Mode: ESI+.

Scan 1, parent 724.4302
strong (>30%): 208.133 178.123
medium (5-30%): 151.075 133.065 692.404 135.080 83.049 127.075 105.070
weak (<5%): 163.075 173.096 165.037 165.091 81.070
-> Fragments with one fitting formula: 135.080 C9H11O+, 127.075 C7H11O2+, 105.070 C8H9+, 83.049 C5H7O+. Retention 6.1 min.

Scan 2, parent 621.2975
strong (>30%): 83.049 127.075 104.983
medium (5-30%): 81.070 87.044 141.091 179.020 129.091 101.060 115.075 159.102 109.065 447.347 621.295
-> Fragments with one fitting formula: 159.102 C8H15O3+, 141.091 C8H13O2+, 129.091 C7H13O2+, 127.075 C7H11O2+, 115.075 C6H11O2+, 109.065 C7H9O+, 101.060 C5H9O2+, 87.044 C4H7O2+, 83.049 C5H7O+, 81.070 C6H9+. Retention 6.3 min.

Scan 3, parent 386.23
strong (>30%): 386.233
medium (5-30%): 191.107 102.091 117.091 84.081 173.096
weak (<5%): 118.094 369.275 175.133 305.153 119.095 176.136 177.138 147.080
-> Fragments with one fitting formula: 102.091 C5H12NO+, 84.081 C5H10N+. Retention 6.4 min.

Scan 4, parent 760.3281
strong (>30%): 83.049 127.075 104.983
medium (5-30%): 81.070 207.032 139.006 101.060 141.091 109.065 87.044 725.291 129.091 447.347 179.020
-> Fragments with one fitting formula: 129.091 C7H13O2+, 127.075 C7H11O2+, 109.065 C7H9O+, 101.060 C5H9O2+, 87.044 C4H7O2+, 83.049 C5H7O+, 81.070 C6H9+. Retention 6.4 min.

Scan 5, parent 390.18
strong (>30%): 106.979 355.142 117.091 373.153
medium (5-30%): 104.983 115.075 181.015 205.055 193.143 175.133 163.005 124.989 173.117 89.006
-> Fragments with one fitting formula: 115.075 C6H11O2+. Retention 6.5 min.

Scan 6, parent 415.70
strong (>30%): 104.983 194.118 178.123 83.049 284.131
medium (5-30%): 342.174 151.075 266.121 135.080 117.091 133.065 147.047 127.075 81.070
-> Fragments with one fitting formula: 135.080 C9H11O+, 127.075 C7H11O2+, 117.091 C6H13O2+, 83.049 C5H7O+, 81.070 C6H9+. Retention 6.5 min.

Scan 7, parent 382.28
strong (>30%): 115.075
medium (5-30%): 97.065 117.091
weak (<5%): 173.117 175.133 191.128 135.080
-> Fragments with one fitting formula: 117.091 C6H13O2+, 115.075 C6H11O2+, 97.065 C6H9O+. Retention 6.6 min.

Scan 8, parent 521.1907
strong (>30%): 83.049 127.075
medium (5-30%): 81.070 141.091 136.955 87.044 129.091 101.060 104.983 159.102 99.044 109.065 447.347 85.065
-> Fragments with one fitting formula: 159.102 C8H15O3+, 141.091 C8H13O2+, 129.091 C7H13O2+, 127.075 C7H11O2+, 109.065 C7H9O+, 101.060 C5H9O2+, 87.044 C4H7O2+, 85.065 C5H9O+, 83.049 C5H7O+, 81.070 C6H9+. Retention 6.7 min.

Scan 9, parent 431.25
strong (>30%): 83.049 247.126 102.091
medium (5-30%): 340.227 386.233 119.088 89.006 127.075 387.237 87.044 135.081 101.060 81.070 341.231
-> Fragments with one fitting formula: 135.081 C9H11O+, 127.075 C7H11O2+, 102.091 C5H12NO+, 101.060 C5H9O2+, 87.044 C4H7O2+, 83.049 C5H7O+, 81.070 C6H9+. Retention 6.7 min.

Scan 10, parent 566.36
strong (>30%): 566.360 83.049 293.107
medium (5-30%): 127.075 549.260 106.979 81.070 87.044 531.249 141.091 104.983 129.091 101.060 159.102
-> Fragments with one fitting formula: 159.102 C8H15O3+, 127.075 C7H11O2+, 101.060 C5H9O2+, 87.044 C4H7O2+, 83.049 C5H7O+, 81.070 C6H9+. Retention 6.7 min.

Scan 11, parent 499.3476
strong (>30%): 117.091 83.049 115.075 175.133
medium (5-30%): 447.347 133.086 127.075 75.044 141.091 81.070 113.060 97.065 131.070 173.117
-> Fragments with one fitting formula: 173.117 C9H17O3+, 141.091 C8H13O2+, 133.086 C6H13O3+, 131.070 C6H11O3+, 127.075 C7H11O2+, 117.091 C6H13O2+, 115.075 C6H11O2+, 97.065 C6H9O+, 83.049 C5H7O+, 81.070 C6H9+, 75.044 C3H7O2+. Retention 6.7 min.

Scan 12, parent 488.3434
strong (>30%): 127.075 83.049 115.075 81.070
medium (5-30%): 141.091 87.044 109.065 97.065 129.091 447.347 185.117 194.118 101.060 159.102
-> Fragments with one fitting formula: 159.102 C8H15O3+, 141.091 C8H13O2+, 129.091 C7H13O2+, 127.075 C7H11O2+, 115.075 C6H11O2+, 109.065 C7H9O+, 101.060 C5H9O2+, 97.065 C6H9O+, 87.044 C4H7O2+, 83.049 C5H7O+, 81.070 C6H9+. Retention 6.7 min.

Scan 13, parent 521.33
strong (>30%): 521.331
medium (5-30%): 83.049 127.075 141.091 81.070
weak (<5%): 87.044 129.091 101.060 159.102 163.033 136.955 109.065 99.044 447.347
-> Fragments with one fitting formula: 159.102 C8H15O3+, 141.091 C8H13O2+, 127.075 C7H11O2+, 109.065 C7H9O+, 101.060 C5H9O2+, 99.044 C5H7O2+, 87.044 C4H7O2+, 83.049 C5H7O+, 81.070 C6H9+. Retention 6.8 min.

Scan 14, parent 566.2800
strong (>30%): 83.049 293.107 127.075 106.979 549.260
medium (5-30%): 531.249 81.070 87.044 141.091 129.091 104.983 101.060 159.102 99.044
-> Fragments with one fitting formula: 159.102 C8H15O3+, 101.060 C5H9O2+, 87.044 C4H7O2+, 83.049 C5H7O+, 81.070 C6H9+. Retention 6.8 min.

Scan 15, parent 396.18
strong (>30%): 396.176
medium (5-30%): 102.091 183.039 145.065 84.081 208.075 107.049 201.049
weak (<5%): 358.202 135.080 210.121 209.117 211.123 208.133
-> Fragments with one fitting formula: 135.080 C9H11O+, 107.049 C7H7O+, 102.091 C5H12NO+, 84.081 C5H10N+. Retention 6.8 min.

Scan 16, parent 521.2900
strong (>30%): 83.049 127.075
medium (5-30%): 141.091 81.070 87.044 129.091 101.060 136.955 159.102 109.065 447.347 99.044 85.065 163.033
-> Fragments with one fitting formula: 159.102 C8H15O3+, 141.091 C8H13O2+, 129.091 C7H13O2+, 127.075 C7H11O2+, 109.065 C7H9O+, 101.060 C5H9O2+, 99.044 C5H7O2+, 87.044 C4H7O2+, 85.065 C5H9O+, 83.049 C5H7O+, 81.070 C6H9+. Retention 6.8 min.

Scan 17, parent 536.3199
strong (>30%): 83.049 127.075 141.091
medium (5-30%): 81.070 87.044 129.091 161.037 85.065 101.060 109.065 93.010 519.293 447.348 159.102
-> Fragments with one fitting formula: 159.102 C8H15O3+, 141.091 C8H13O2+, 129.091 C7H13O2+, 127.075 C7H11O2+, 109.065 C7H9O+, 101.060 C5H9O2+, 87.044 C4H7O2+, 85.065 C5H9O+, 83.049 C5H7O+, 81.070 C6H9+. Retention 6.8 min.

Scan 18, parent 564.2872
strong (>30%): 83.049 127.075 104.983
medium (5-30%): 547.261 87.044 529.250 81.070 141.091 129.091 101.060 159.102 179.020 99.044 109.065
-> Fragments with one fitting formula: 159.102 C8H15O3+, 127.075 C7H11O2+, 109.065 C7H9O+, 101.060 C5H9O2+, 99.044 C5H7O2+, 87.044 C4H7O2+, 83.049 C5H7O+, 81.070 C6H9+. Retention 6.8 min.

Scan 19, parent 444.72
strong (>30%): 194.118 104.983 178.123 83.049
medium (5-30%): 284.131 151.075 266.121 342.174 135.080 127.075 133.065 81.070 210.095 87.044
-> Fragments with one fitting formula: 135.080 C9H11O+, 127.075 C7H11O2+, 87.044 C4H7O2+, 83.049 C5H7O+, 81.070 C6H9+. Retention 6.8 min.

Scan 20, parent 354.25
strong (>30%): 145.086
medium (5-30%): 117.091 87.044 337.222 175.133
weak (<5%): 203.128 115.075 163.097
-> Fragments with one fitting formula: 145.086 C7H13O3+, 117.091 C6H13O2+, 87.044 C4H7O2+. Retention 6.9 min.

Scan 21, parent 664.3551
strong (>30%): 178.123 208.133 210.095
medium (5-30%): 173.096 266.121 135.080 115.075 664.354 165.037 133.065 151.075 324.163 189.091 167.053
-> Fragments with one fitting formula: 135.080 C9H11O+, 115.075 C6H11O2+. Retention 6.9 min.

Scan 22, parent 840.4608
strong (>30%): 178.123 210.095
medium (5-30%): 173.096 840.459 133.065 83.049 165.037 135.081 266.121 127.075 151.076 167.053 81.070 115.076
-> Fragments with one fitting formula: 135.081 C9H11O+, 127.075 C7H11O2+, 115.076 C6H11O2+, 83.049 C5H7O+, 81.070 C6H9+. Retention 6.9 min.

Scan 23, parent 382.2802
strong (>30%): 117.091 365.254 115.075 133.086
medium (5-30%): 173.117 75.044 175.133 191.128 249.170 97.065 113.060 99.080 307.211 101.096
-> Fragments with one fitting formula: 173.117 C9H17O3+, 133.086 C6H13O3+, 117.091 C6H13O2+, 115.075 C6H11O2+, 113.060 C6H9O2+, 101.096 C6H13O+, 99.080 C6H11O+, 97.065 C6H9O+, 75.044 C3H7O2+. Retention 6.9 min.

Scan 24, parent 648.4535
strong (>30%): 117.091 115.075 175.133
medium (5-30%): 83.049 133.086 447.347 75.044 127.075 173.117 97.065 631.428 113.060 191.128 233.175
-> Fragments with one fitting formula: 173.117 C9H17O3+, 133.086 C6H13O3+, 127.075 C7H11O2+, 117.091 C6H13O2+, 115.075 C6H11O2+, 113.060 C6H9O2+, 97.065 C6H9O+, 83.049 C5H7O+, 75.044 C3H7O2+. Retention 7.0 min.

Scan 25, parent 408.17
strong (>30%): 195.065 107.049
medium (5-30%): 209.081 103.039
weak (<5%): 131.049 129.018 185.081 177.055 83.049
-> Fragments with one fitting formula: 107.049 C7H7O+, 103.039 C4H7O3+. Retention 7.0 min.

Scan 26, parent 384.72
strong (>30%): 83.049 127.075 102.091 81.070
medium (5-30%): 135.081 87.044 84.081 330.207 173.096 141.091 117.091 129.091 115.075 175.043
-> Fragments with one fitting formula: 141.091 C8H13O2+, 135.081 C9H11O+, 129.091 C7H13O2+, 127.075 C7H11O2+, 117.091 C6H13O2+, 115.075 C6H11O2+, 102.091 C5H12NO+, 87.044 C4H7O2+, 84.081 C5H10N+, 83.049 C5H7O+, 81.070 C6H9+. Retention 7.1 min.

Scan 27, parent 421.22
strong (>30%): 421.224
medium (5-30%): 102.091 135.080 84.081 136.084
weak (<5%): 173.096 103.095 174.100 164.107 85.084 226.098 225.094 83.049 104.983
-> Fragments with one fitting formula: 164.107 C10H14NO+, 135.080 C9H11O+, 102.091 C5H12NO+, 84.081 C5H10N+, 83.049 C5H7O+. Retention 7.4 min.

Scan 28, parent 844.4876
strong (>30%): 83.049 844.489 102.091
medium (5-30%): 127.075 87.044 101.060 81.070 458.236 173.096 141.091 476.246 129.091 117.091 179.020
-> Fragments with one fitting formula: 127.075 C7H11O2+, 117.091 C6H13O2+, 102.091 C5H12NO+, 101.060 C5H9O2+, 87.044 C4H7O2+, 83.049 C5H7O+, 81.070 C6H9+. Retention 7.4 min.

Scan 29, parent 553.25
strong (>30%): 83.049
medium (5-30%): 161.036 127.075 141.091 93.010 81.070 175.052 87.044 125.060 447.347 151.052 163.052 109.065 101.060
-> Fragments with one fitting formula: 141.091 C8H13O2+, 127.075 C7H11O2+, 125.060 C7H9O2+, 109.065 C7H9O+, 101.060 C5H9O2+, 87.044 C4H7O2+, 83.049 C5H7O+, 81.070 C6H9+. Retention 7.4 min.

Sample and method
Source given for the study: environmental samples
Acquired on: Q Exactive
Preparation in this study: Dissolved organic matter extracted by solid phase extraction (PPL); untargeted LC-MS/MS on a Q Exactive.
Study design: Coral reef dissolved organic matter was extracted from incubation experiments in Hawaii and analysed by untargeted LC-MS/MS. The design likely compares incubations with different benthic organisms and water sources.
Material: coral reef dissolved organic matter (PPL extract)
Setting: coral reef incubation experiment
Extract: solid phase extraction PPL
Study: Coral reef DOM - REACTOME Hawaii 2017
Accession: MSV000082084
